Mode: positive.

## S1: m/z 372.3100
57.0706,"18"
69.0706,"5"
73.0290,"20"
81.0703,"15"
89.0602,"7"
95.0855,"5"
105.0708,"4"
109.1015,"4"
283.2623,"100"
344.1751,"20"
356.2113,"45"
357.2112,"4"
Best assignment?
Tentative composition C21H42NO4+. This scan alone may not settle the call. (p = 0.82). It comes off at 10.6 min.
Fragment ions: 283.2623: C18H35O2+ loss of C3H7NO2; 95.0855: C7H11+; 81.0703: C6H9+; 73.0290: C3H5O2+; 69.0706: C5H9+; 57.0706: C4H9+

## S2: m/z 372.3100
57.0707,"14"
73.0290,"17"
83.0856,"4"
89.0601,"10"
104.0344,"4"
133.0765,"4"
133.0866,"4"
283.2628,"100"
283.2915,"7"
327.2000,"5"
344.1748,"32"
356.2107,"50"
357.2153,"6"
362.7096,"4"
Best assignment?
Tentative composition C21H42NO4+. This scan alone may not settle the call. (p = 0.83). It comes off at 10.6 min.
Fragment ions: 283.2628: C18H35O2+ loss of C3H7NO2; 83.0856: C6H11+; 73.0290: C3H5O2+; 57.0707: C4H9+

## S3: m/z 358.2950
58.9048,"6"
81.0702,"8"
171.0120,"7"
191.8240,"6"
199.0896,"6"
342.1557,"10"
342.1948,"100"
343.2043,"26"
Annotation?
Tentative composition C20H40NO4+. This ion alone may not settle the call. It comes off at 10.6 min.

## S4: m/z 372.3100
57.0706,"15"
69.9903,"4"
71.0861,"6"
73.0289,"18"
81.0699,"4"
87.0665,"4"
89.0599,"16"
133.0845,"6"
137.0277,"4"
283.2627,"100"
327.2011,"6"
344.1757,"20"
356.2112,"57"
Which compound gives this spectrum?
Tentative composition C21H42NO4+. This scan alone may not settle the call. (p = 0.82). It comes off at 10.7 min.
Fragment ions: 283.2627: C18H35O2+ loss of C3H7NO2; 73.0289: C3H5O2+; 71.0861: C5H11+; 57.0706: C4H9+

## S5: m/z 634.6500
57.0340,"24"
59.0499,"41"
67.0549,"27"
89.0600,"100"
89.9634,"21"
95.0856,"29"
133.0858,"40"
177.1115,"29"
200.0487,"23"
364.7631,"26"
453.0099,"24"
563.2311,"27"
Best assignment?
Tentative composition C42H84NO2+. This scan alone may not settle the call. (p = 0.71). It comes off at 10.6 min.
Fragment ions: 95.0856: C7H11+; 67.0549: C5H7+; 59.0499: C3H7O+; 57.0340: C3H5O+

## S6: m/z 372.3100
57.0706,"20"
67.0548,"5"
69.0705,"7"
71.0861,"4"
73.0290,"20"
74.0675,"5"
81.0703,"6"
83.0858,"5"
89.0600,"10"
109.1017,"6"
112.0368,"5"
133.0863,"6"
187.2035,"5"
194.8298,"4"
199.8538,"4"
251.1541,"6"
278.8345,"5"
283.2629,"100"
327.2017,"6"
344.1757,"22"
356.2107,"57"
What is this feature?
Tentative composition C21H42NO4+. This scan alone may not settle the call. (p = 0.83). It comes off at 10.6 min.
Fragment ions: 283.2629: C18H35O2+ loss of C3H7NO2; 109.1017: C8H13+; 83.0858: C6H11+; 81.0703: C6H9+; 73.0290: C3H5O2+; 71.0861: C5H11+; 69.0705: C5H9+; 67.0548: C5H7+; 57.0706: C4H9+

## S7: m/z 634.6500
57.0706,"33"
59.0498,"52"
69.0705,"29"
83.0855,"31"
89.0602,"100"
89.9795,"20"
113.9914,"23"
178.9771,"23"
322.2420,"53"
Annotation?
Tentative composition C42H84NO2+. (p = 0.52). It comes off at 10.6 min.
Fragment ions: 83.0855: C6H11+; 69.0705: C5H9+; 59.0498: C3H7O+; 57.0706: C4H9+
Structure candidates, most likely first: 2,3-bis[(Z)-octadec-9-enoxy]propyl-trimethylazanium, CCCCCCCCC=CCCCCCCCCOCC(C[N+](C)(C)C)OCCCCCCCCC=CCCCCCCCC as [M]+ 0.13; [(Z)-docos-13-enyl] (Z)-icos-11-enoate, CCCCCCCCC=CCCCCCCCCCCCCOC(=O)CCCCCCCCCC=CCCCCCCCC as [M+NH4]+ 0.04; something else 0.83

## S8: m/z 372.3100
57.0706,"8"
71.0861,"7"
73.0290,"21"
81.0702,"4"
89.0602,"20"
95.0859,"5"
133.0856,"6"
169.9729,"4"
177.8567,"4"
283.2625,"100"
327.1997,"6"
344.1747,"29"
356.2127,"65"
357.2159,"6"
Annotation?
Tentative composition C21H42NO4+. This scan alone may not settle the call. (p = 0.82). It comes off at 10.7 min.
Fragment ions: 283.2625: C18H35O2+ loss of C3H7NO2; 95.0859: C7H11+; 81.0702: C6H9+; 73.0290: C3H5O2+; 71.0861: C5H11+; 57.0706: C4H9+

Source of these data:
Organism or sample type: Papio
Mass spectrometer: Q Exactive
Preparation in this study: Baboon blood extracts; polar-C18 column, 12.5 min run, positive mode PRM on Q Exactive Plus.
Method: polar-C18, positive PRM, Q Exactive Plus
Material: blood
Dataset: Massive UTEP BB Pos PRM 04192019
